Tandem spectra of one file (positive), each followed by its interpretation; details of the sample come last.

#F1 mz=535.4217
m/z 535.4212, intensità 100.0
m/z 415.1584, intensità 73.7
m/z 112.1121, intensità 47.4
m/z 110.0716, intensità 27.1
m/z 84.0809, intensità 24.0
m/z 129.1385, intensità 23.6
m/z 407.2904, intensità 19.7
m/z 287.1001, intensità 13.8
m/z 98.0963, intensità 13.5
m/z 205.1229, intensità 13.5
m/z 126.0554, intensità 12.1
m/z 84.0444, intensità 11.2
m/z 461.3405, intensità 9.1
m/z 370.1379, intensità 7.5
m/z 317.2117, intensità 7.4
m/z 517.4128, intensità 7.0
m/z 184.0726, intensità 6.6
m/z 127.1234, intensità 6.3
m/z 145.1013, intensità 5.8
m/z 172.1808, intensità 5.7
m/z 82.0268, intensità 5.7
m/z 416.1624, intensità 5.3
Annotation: Tentative composition C30H55N4O4+. Observed at 4.2 min. Collision energy 32.

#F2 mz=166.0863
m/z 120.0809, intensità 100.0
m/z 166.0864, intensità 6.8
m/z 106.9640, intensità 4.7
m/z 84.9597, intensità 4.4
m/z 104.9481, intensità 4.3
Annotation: Precursor loses CH2O2 to 120.0809. The ion is C9H12NO2+. A better scan would help confirm this. Observed at 4.1 min. Collision energy 32.

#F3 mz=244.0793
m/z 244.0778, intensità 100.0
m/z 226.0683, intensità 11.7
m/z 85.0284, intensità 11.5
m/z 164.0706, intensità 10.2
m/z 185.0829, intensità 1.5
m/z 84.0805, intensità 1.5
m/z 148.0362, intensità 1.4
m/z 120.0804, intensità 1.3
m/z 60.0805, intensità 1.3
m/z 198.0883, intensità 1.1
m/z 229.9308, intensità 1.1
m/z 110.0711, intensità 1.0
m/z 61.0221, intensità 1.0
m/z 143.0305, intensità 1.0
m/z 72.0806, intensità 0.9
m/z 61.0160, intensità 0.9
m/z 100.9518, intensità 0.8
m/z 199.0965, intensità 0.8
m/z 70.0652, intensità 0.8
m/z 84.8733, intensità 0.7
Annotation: Precursor loses H2O to 226.0683. Low-mass fragments fit 120.0804 C8H10N+, 110.0711 C5H8N3+, 85.0284 C4H5O2+, 84.0805 C5H10N+, 72.0806 C4H10N+, 70.0652 C4H8N+, 60.0805 C3H10N+. Formula: undetermined. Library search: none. Observed at 4.2 min. Collision energy 32.

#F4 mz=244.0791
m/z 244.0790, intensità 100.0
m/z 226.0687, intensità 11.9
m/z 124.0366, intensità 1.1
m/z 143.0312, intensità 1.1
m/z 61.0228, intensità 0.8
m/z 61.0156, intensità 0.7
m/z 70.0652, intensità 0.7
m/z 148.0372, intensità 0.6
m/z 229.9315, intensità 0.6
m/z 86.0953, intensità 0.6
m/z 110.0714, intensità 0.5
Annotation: Precursor loses H2O to 226.0687. Tentatively N-Acetyl-D-Mannosamine, CC(=O)NC(C=O)C(O)C(O)C(O)CO (C8H15NO6, [M+Na]+). Observed at 4.1 min. Collision energy 32.
Possible structures for C8H15NO6 [M+Na]+ (probability): 0.68 N-Acetyl-D-Mannosamine, CC(=O)NC(C=O)C(O)C(O)C(O)CO | 0.07 N-acetylglucosamine, CC(=O)NC1C(O)OC(CO)C(O)C1O | 0.25 not listed

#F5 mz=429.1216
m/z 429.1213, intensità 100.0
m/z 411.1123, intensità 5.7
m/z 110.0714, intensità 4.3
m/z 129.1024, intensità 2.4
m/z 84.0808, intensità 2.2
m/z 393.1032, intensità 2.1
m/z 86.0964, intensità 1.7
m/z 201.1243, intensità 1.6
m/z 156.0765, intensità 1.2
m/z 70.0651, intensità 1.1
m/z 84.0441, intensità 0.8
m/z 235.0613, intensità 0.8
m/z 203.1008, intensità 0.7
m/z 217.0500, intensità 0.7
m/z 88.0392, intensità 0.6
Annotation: Precursor loses H2O to 411.1123. Low-mass fragments fit 156.0765 C6H10N3O2+, 129.1024 C6H13N2O+, 110.0714 C5H8N3+, 88.0392 C3H6NO2+, 86.0964 C5H12N+, 84.0808 C5H10N+, 84.0441 C4H6NO+, 70.0651 C4H8N+. Formula: undetermined. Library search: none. Observed at 4.1 min. Collision energy 32.

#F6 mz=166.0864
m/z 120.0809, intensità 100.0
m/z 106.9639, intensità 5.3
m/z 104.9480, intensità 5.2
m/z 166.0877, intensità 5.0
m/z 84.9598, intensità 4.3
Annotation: Precursor loses CH2O2 to 120.0809. The ion is C9H12NO2+. A better scan would help confirm this. Observed at 4.3 min. Collision energy 32.

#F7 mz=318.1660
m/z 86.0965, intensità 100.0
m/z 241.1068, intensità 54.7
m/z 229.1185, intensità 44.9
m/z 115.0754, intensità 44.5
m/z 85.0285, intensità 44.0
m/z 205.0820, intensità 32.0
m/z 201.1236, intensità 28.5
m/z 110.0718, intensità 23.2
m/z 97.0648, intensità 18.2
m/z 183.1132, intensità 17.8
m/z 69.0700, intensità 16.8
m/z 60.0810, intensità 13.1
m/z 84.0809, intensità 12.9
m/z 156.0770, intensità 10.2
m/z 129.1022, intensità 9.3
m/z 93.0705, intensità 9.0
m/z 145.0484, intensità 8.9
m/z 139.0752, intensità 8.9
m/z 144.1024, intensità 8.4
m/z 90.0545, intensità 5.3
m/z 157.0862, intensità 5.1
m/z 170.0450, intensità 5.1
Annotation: Fragments: 241.1068 C12H17O5+, 229.1185 C10H17N2O4+, 86.0965 C5H12N+. Likely formula C13H23N3O6 ([M+H]+, ion C13H24N3O6+). The spectrum may be mixed. Observed at 4.2 min. Collision energy 32.

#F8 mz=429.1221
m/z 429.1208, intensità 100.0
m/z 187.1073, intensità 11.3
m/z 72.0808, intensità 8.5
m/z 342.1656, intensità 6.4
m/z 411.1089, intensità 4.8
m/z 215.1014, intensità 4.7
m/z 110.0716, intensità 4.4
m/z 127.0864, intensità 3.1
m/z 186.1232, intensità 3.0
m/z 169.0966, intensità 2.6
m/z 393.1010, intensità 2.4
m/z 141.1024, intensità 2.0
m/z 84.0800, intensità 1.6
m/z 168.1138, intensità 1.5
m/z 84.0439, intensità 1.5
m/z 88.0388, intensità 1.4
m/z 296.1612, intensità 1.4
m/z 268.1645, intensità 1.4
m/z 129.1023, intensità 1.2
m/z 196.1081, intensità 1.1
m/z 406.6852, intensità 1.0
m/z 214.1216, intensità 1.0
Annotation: Precursor loses 2 H2O to 393.1010. Low-mass fragments fit 141.1024 C7H13N2O+, 129.1023 C6H13N2O+, 127.0864 C6H11N2O+, 110.0716 C5H8N3+, 88.0388 C3H6NO2+, 84.0439 C4H6NO+, 72.0808 C4H10N+. Formula: undetermined. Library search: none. Observed at 4.2 min. Collision energy 32.

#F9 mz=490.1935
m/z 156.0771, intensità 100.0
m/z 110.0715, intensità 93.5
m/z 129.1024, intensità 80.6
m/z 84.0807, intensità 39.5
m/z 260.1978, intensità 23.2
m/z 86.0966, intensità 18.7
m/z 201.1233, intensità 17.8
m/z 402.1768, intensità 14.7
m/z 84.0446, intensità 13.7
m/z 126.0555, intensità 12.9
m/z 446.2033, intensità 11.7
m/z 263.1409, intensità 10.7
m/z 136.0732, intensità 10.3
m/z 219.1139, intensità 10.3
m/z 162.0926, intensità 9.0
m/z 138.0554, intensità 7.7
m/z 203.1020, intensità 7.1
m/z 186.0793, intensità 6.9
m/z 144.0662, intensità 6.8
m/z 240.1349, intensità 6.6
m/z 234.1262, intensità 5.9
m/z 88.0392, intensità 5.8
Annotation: Precursor loses CO2 to 446.2033. Peaks explained: 156.0771 C6H10N3O2+, 129.1024 C6H13N2O+, 110.0715 C5H8N3+. Likely formula C22H27N5O8 ([M+H]+, ion C22H28N5O8+). Observed at 4.1 min. Collision energy 32.
Possible structures for C22H27N5O8 [M+H]+ (probability): 0.11 CC(=O)NC(CCC(=O)O)C(=O)NC(Cc1ccc(O)cc1)C(=O)NC(Cc1cnc[nH]1)C(=O)O (in silico) | 0.89 not listed

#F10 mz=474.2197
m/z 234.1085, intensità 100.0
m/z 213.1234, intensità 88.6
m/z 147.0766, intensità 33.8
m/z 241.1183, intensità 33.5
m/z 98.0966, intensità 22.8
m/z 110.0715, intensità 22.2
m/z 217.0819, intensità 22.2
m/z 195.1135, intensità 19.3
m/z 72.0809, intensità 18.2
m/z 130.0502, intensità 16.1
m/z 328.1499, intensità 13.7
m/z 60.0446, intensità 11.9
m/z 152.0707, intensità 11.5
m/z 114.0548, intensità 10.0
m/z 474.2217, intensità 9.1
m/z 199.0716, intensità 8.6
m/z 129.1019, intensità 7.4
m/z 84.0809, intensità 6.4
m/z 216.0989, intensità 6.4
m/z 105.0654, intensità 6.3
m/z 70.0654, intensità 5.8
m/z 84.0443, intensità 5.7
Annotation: Tentative composition C19H32N5O9+. Another ion of the same compound would help confirm this. Observed at 4.3 min. Collision energy 32.

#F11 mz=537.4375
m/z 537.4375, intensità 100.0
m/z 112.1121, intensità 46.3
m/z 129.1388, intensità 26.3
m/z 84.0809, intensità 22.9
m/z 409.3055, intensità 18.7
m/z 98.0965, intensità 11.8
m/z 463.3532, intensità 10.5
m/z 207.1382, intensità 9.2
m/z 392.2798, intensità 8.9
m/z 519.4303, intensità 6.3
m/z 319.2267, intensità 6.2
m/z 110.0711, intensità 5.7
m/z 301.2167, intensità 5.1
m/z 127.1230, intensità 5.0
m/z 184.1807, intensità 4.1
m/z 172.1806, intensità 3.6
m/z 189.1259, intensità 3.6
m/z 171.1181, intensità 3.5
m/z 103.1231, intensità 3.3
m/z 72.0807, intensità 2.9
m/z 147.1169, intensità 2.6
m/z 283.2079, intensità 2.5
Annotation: Low-mass fragments fit 172.1806 C9H22N3+, 129.1388 C7H17N2+, 127.1230 C7H15N2+, 112.1121 C7H14N+, 110.0711 C5H8N3+, 103.1231 C5H15N2+, 98.0965 C6H12N+, 84.0809 C5H10N+. Tentative formulas, best first: C30H57N4O4+ (89% of fragment height). If right, neutral C30H56N4O4, [M+H]+. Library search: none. Observed at 4.3 min. Collision energy 32.

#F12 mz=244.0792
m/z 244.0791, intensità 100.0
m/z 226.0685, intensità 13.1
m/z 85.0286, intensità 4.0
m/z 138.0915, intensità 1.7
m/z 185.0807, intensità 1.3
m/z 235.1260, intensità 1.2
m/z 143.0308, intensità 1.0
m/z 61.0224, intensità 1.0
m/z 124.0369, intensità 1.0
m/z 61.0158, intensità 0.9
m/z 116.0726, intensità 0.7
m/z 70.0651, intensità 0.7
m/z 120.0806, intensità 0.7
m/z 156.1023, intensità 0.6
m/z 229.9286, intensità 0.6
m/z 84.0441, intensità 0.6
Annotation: Precursor loses H2O to 226.0685. Main product ions: 226.0685 C8H13NNaO5+, 143.0308 C4H8NaO4+, 124.0369 C4H7NNaO2+, 85.0286 C4H5O2+. [M+Na]+ of C8H15NO6; a weak lead is N-acetylglucosamine, CC(=O)NC1C(O)OC(CO)C(O)C1O or something close to it. Observed at 4.2 min. Collision energy 32.
Possible structures for C8H15NO6 [M+Na]+ (probability): 0.16 N-acetylglucosamine, CC(=O)NC1C(O)OC(CO)C(O)C1O | 0.07 N-Acetyl-D-Mannosamine, CC(=O)NC(C=O)C(O)C(O)C(O)CO | 0.04 2-ethanimidoyl-6-(hydroxymethyl)oxane-2,3,4,5-tetrol, CC(=N)C1(O)OC(CO)C(O)C(O)C1O | 0.04 CN(C=O)C1C(O)OC(CO)C(O)C1O | 0.69 not listed

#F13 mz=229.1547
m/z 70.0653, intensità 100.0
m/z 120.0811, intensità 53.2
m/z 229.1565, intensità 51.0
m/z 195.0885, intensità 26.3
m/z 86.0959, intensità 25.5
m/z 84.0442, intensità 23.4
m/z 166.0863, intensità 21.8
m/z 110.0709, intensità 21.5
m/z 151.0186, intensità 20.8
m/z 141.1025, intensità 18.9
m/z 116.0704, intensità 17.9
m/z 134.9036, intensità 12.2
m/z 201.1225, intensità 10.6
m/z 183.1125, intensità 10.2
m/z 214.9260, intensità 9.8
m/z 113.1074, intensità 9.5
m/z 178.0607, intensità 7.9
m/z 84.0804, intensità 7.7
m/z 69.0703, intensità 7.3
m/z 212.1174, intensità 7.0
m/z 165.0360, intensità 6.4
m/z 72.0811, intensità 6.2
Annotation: Precursor loses C2H4 to 201.1225, C2H6O to 183.1125. Tentative formulas, best first: C11H21N2O3+ (62% of fragment height). If right, neutral C11H20N2O3, [M+H]+. If C11H21N2O3+: fragment formulas: 166.0863 C9H12NO2+, 141.1025 C7H13N2O+, 120.0811 C8H10N+, 86.0959 C5H12N+, 84.0442 C4H6NO+, 70.0653 C4H8N+. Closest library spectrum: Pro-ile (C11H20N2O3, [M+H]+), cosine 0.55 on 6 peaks; too weak to name it. Observed at 4.2 min. Collision energy 32.

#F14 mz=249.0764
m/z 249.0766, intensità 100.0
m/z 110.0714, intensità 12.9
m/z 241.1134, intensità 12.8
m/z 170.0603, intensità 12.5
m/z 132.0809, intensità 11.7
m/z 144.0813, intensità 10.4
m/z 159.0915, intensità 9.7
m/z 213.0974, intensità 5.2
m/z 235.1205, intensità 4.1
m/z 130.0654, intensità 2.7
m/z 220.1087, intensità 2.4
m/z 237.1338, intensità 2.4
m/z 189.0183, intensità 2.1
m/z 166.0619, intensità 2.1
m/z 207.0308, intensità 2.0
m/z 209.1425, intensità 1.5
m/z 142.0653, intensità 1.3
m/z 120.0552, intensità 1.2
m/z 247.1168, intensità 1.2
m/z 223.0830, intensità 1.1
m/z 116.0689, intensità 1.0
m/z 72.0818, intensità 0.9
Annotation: Low-mass fragments fit 144.0813 C10H10N+, 142.0653 C10H8N+, 130.0654 C9H8N+, 110.0714 C5H8N3+. Formula: undetermined. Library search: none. The spectrum may be mixed. Observed at 4.2 min. Collision energy 32.

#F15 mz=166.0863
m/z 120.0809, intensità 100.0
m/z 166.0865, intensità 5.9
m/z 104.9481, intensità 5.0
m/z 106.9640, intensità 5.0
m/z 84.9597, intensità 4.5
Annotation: Precursor loses CH2O2 to 120.0809. The ion is C9H12NO2+. A better scan would help confirm this. Observed at 4.2 min. Collision energy 32.

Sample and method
Source: Homo sapiens
Instrument: Thermo Q Exactive HF-X Orbitrap
Clinical group: low semen quality
Birth outcome: Not-live birth
Material: seminal plasma
Sample: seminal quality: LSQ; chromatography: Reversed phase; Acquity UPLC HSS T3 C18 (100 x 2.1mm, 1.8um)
Title: Sperm Environmental Epigenetics and Development Study (SEEDS)
